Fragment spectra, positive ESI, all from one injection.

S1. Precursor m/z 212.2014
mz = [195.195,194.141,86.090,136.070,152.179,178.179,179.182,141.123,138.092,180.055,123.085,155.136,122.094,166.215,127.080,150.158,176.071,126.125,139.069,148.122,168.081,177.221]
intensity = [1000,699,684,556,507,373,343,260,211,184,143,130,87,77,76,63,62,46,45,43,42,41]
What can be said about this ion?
Best ion formula, uncertain: C13H26NO+. Much of the strong signal is not assigned to this ion. Observed at 265 s.

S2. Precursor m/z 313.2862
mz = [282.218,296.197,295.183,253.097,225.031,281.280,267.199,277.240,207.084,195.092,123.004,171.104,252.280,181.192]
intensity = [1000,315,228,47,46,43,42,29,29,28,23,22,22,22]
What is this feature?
Ion formula C18H37N2O2+; adduct and structure open. This scan alone may not settle the call. Much of the strong signal is not assigned to this ion. Observed at 258 s.

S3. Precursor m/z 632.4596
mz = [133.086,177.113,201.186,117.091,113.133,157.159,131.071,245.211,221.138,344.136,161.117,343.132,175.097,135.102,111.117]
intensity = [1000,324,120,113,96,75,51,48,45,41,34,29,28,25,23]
assignment = ["C6H13O3+","C8H17O4+","C12H25O2+","C6H13O2+","C8H17+","C10H21O+","C6H11O3+","C14H29O3+","","","","","","",""]
Identity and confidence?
[M+NH4]+ of C30H62O12; best candidate, uncertain: CCCCCCCCOCCOCCOCCOCCOCCOCCOCCOCCOCCOCCOCCO. Class: Organooxygen compounds. Observed at 268 s.
Chance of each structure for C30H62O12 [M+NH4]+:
CCCCCCCCOCCOCCOCCOCCOCCOCCOCCOCCOCCOCCOCCO, p=0.66
something else, p=0.34

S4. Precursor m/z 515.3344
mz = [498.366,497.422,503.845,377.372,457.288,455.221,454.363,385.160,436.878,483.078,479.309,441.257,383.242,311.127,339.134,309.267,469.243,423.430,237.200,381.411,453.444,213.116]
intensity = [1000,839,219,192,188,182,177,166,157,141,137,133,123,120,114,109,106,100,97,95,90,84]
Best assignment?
Ion formula C26H47N2O8+; adduct and structure open. Another ion of the same compound would help confirm this. Much of the strong signal is not assigned to this ion. Observed at 291 s.

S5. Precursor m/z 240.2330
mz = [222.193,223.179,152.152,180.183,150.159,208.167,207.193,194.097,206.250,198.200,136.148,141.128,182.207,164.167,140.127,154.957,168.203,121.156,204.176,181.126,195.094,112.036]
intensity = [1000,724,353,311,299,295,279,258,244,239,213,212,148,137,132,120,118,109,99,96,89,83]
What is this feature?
Best ion formula, uncertain: C15H30NO+. May be an in-source fragment. Much of the strong signal is not assigned to this ion. Observed at 280 s.

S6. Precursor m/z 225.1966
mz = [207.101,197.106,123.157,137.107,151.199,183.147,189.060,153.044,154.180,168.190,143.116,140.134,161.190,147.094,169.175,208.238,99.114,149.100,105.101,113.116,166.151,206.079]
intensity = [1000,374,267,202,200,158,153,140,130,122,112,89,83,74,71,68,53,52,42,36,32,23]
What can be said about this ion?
Best ion formula, uncertain: C13H25N2O+. This scan alone may not settle the call. Much of the strong signal is not assigned to this ion. Observed at 270 s.

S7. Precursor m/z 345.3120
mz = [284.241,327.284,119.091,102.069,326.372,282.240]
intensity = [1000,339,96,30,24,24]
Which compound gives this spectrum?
Best ion formula, uncertain: C19H41N2O3+. This scan alone may not settle the call. Much of the strong signal is not assigned to this ion. Observed at 253 s.

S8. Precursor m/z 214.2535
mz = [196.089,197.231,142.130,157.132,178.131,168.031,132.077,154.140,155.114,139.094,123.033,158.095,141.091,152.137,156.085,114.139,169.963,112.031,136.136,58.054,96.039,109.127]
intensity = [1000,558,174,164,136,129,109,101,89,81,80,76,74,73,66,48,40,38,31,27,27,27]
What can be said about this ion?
Best ion formula, uncertain: C14H32N+. Much of the strong signal is not assigned to this ion. Observed at 254 s.

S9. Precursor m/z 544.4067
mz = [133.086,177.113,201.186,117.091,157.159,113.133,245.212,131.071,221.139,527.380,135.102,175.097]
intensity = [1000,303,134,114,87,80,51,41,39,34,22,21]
assignment = ["C6H13O3+","C8H17O4+","C12H25O2+","C6H13O2+","C10H21O+","C8H17+","C14H29O3+","C6H11O3+","","","",""]
Which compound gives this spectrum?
[M+NH4]+ of C26H54O10; best candidate, uncertain: CCCCCCCCOCCOCCOCCOCCOCCOCCOCCOCCOCCO. Class: Organooxygen compounds. Observed at 272 s.
Chance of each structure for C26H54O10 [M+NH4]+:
CCCCCCCCOCCOCCOCCOCCOCCOCCOCCOCCOCCO, p=0.55
CCCCC(CC)COCCOCCOCCOCCOCCOCCOCCOCCOCCO, p=0.06
something else, p=0.39

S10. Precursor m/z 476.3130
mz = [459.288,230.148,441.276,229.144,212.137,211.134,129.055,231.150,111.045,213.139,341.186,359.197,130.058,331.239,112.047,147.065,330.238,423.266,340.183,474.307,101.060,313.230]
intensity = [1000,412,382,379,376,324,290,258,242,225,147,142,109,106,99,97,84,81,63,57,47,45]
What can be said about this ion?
Losses from the precursor: NH3 to 459.288, H2O + NH3 to 441.276. Low-mass fragments fit 129.055 C6H9O3+, 111.045 C6H7O2+. Formula: undetermined. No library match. Observed at 292 s.

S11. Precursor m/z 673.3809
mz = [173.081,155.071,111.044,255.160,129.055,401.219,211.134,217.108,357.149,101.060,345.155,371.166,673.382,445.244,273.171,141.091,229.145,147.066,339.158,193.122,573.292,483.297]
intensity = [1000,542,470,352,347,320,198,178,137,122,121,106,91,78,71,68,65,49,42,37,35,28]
assignment = ["C8H13O4+","C8H11O3+","C6H7O2+","C14H23O4+","C6H9O3+","C20H33O8+","C12H19O3+","C10H17O5+","C24H21O3+","C5H9O2+","C16H25O8+","","C34H57O13+ (precursor)","C22H37O9+","C14H25O5+","C8H13O2+","C12H21O4+","C6H11O4+","","","",""]
Best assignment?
Best ion formula, uncertain: C34H57O13+. Another ion of the same compound would help confirm this. Observed at 283 s.

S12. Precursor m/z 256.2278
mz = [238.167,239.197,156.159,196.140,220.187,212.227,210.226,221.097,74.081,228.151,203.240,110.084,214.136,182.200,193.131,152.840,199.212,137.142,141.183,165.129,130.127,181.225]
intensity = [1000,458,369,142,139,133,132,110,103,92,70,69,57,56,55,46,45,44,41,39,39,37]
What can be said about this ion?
Best ion formula, uncertain: C15H30NO2+. Much of the strong signal is not assigned to this ion. Observed at 266 s.

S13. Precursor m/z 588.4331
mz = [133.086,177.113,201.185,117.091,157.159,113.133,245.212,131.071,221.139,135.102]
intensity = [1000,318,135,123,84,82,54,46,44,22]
assignment = ["C6H13O3+","C8H17O4+","C12H25O2+","C6H13O2+","C10H21O+","C8H17+","C14H29O3+","C6H11O3+","C10H21O5+",""]
Which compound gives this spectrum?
[M+NH4]+ of C28H58O11; best candidate, uncertain: CCCCCCCCOCCOCCOCCOCCOCCOCCOCCOCCOCCOCCO. Class: Organooxygen compounds. Observed at 271 s.
Chance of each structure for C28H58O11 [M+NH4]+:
CCCCCCCCOCCOCCOCCOCCOCCOCCOCCOCCOCCOCCO, p=0.60
CCCCC(CC)COCCOCCOCCOCCOCCOCCOCCOCCOCCOCCO, p=0.05
something else, p=0.35

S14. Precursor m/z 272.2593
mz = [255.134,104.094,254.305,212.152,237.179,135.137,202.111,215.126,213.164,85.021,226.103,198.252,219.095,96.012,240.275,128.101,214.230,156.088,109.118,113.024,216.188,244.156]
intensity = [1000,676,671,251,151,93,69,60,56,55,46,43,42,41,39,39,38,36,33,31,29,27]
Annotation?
Best ion formula, uncertain: C16H34NO2+. Much of the strong signal is not assigned to this ion. Observed at 279 s.

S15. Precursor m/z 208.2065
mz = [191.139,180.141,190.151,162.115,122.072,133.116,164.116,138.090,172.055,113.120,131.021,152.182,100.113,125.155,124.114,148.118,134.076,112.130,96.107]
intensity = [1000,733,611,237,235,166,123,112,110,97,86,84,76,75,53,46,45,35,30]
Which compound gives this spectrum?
Best ion formula, uncertain: C14H26N+. This scan alone may not settle the call. Much of the strong signal is not assigned to this ion. Observed at 283 s.

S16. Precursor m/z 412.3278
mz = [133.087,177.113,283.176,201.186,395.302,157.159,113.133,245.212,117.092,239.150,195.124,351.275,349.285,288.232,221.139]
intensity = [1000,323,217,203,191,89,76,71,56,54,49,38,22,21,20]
assignment = ["C6H13O3+","C8H17O4+","C12H27O7+","C12H25O2+","C20H43O7+ loss of NH3","C10H21O+","C8H17+","","C6H13O2+","C10H23O6+","C8H19O5+","","","",""]
What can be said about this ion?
[M+NH4]+ of C20H42O7; best candidate, uncertain: CCCCCCCCOCCOCCOCCOCCOCCOCCO. Class: Organooxygen compounds. Observed at 285 s.
Chance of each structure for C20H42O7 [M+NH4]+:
CCCCCCCCOCCOCCOCCOCCOCCOCCO, p=0.54
something else, p=0.46

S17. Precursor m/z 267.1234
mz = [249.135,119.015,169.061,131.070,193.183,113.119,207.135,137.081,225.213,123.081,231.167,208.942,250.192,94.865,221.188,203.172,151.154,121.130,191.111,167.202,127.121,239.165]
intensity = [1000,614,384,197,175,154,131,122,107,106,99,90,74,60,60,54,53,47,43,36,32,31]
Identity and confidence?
Ion formula C14H19O5+; adduct and structure open. This scan alone may not settle the call. Much of the strong signal is not assigned to this ion. Observed at 273 s.

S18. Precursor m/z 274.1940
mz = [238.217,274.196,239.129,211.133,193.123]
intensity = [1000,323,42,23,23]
assignment = ["C15H28NO+ loss of HCl","C15H29ClNO+ (precursor)","","",""]
Identity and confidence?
Best ion formula, uncertain: C15H29ClNO+. This scan alone may not settle the call. Observed at 254 s.

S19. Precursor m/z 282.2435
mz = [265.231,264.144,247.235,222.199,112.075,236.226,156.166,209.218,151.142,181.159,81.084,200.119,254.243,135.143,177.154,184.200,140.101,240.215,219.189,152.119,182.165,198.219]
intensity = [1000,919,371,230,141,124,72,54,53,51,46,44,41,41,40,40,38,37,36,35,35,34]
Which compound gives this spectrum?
Best ion formula, uncertain: C17H32NO2+. Much of the strong signal is not assigned to this ion. Observed at 253 s.

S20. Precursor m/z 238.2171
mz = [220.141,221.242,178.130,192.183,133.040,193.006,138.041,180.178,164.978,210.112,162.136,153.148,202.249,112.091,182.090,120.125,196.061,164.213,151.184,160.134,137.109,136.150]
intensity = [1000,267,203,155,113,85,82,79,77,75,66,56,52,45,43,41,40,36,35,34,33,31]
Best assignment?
Best ion formula, uncertain: C15H28NO+. This scan alone may not settle the call. Much of the strong signal is not assigned to this ion. Observed at 270 s.

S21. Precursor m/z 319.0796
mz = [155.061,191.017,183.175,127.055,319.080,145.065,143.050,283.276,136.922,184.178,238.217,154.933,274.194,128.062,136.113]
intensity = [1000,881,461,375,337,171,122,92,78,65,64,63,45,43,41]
assignment = ["","C10H7O2S+","","C10H7+","C20H15O2S+ (precursor)","C10H9O+","C10H7O+","","","","","","","",""]
Which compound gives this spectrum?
C20H15O2S+; most likely C20H14O2S as [M+H]+. No structure assigned. Observed at 284 s.
Chance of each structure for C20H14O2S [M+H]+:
2-naphthalen-2-ylsulfonylnaphthalene, O=S(=O)(c1ccc2ccccc2c1)c1ccc2ccccc2c1, p=0.34
2-naphthalen-1-ylsulfonylnaphthalene, O=S(=O)(c1ccc2ccccc2c1)c1cccc2ccccc12, p=0.09
1-naphthalen-1-ylsulfonylnaphthalene, O=S(=O)(c1cccc2ccccc12)c1cccc2ccccc12, p=0.04
something else, p=0.53

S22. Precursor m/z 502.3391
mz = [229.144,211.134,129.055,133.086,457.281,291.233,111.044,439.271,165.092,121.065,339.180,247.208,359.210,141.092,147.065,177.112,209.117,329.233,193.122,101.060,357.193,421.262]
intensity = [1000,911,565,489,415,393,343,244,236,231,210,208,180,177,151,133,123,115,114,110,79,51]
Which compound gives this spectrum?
Losses from the precursor: C2H7N to 457.281. Ranked ion formulas (unconfirmed): C26H48NO8+ 0.74. Assuming C26H48NO8+: fragment formulas: 457.281 C24H41O8+, 439.271 C24H39O7+, 421.262 C24H37O6+, 357.193 C18H29O7+, 329.233 C18H33O5+, 291.233 C19H31O2+, 247.208 C17H27O+, 229.144 C12H21O4+, 211.134 C12H19O3+, 209.117 C12H17O3+, 165.092 C10H13O2+, 147.065 C6H11O4+, 141.092 C8H13O2+, 133.086 C6H13O3+, 129.055 C6H9O3+, 121.065 C8H9O+, 111.044 C6H7O2+, 101.060 C5H9O2+. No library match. Observed at 290 s.

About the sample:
Source: Homo sapiens
Instrument: LTQ Orbitrap Velos
Preparation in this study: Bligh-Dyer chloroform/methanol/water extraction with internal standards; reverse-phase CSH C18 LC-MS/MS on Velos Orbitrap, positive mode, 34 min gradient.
Treatment: SARS-CoV-2 infection (USA-WA1/2020)
Time: 24 h
Strain: HEK293T-ACE2
Material: cells
Study: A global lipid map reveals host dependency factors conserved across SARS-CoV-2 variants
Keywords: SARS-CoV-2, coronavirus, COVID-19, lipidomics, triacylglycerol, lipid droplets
